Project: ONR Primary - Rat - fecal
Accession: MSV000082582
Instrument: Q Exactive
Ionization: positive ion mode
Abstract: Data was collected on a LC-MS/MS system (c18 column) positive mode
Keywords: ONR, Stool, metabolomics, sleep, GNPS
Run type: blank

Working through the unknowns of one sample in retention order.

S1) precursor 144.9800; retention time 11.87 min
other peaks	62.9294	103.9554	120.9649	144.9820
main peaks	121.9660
Reads as inorganic or metal-containing ion. Estimated probability 0.80.

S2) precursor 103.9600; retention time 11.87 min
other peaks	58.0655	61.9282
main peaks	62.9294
Reads as inorganic or metal-containing ion. Estimated probability 0.80.

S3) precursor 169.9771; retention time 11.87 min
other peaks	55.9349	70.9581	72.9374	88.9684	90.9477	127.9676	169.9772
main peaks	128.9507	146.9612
Reads as inorganic or metal-containing ion. Estimated probability 0.80.

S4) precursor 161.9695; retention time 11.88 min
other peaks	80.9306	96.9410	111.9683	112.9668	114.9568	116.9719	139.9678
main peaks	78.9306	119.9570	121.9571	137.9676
Reads as inorganic or metal-containing ion. Estimated probability 0.80.

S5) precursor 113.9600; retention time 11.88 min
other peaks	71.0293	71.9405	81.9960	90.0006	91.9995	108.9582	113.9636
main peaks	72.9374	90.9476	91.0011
Reads as inorganic or metal-containing ion. This scan alone may not settle the call. Estimated probability 0.78.

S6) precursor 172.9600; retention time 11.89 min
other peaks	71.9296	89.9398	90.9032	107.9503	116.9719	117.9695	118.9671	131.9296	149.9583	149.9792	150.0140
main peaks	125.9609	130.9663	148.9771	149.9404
Reads as inorganic or metal-containing ion. Estimated probability 0.80.

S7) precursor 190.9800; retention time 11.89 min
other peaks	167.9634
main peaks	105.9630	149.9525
Reads as inorganic or metal-containing ion. Estimated probability 0.80.

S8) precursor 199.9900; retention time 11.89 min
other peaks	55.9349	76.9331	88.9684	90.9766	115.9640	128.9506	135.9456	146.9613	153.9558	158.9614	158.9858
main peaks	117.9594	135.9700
Reads as inorganic or metal-containing ion. Estimated probability 0.80.

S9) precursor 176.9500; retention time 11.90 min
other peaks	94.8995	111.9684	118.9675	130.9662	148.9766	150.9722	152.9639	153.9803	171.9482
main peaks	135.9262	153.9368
Reads as inorganic or metal-containing ion. Estimated probability 0.80.

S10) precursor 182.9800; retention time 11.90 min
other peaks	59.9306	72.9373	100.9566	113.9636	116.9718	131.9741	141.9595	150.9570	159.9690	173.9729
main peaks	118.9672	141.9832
Reads as inorganic or metal-containing ion. Estimated probability 0.80.

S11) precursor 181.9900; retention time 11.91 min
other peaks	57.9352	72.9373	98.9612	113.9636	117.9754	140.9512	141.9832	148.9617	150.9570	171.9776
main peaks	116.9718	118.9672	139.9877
Reads as inorganic or metal-containing ion. Estimated probability 0.80.

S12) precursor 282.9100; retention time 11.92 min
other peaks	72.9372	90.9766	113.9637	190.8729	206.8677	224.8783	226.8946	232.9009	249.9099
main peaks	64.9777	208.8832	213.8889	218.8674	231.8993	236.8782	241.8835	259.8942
Reads as inorganic or metal-containing ion. Estimated probability 0.80.

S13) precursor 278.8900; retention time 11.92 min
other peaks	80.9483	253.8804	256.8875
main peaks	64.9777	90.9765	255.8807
Reads as inorganic or metal-containing ion. Estimated probability 0.80.

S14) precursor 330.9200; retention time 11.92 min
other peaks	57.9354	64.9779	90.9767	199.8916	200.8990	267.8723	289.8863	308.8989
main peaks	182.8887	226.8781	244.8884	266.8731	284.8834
Reads as inorganic or metal-containing ion. Estimated probability 0.80.

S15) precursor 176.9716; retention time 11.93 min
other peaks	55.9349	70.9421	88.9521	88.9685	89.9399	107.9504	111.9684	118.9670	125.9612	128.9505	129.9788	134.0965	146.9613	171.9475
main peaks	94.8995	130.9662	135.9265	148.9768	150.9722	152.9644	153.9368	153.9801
Reads as inorganic or metal-containing ion. Estimated probability 0.80.

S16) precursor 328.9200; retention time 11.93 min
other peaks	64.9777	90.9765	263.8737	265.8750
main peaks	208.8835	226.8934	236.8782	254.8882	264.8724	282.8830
Reads as inorganic or metal-containing ion. Estimated probability 0.80.

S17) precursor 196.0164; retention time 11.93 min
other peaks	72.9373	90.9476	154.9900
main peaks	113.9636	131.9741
Reads as inorganic or metal-containing ion. Estimated probability 0.80.

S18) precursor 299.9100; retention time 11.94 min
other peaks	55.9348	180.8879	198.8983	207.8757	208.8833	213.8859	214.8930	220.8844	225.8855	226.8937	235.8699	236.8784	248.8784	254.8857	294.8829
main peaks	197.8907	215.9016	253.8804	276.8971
Reads as inorganic or metal-containing ion. Estimated probability 0.80.

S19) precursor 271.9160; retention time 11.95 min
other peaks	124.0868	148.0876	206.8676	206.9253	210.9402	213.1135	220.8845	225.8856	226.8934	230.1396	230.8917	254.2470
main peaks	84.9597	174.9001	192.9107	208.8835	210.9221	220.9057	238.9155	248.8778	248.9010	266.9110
Reads as inorganic or metal-containing ion. Estimated probability 0.80.

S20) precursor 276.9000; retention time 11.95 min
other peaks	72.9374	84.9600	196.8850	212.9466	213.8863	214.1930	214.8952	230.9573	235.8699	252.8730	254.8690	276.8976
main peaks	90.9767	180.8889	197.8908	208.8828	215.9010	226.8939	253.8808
Reads as inorganic or metal-containing ion. Estimated probability 0.80.

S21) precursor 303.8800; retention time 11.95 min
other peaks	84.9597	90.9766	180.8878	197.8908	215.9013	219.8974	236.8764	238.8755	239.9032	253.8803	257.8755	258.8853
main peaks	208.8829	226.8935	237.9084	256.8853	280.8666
Reads as inorganic or metal-containing ion. Estimated probability 0.80.

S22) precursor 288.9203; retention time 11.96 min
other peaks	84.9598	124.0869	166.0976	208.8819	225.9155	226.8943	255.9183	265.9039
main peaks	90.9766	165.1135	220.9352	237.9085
Reads as inorganic or metal-containing ion. Estimated probability 0.80.
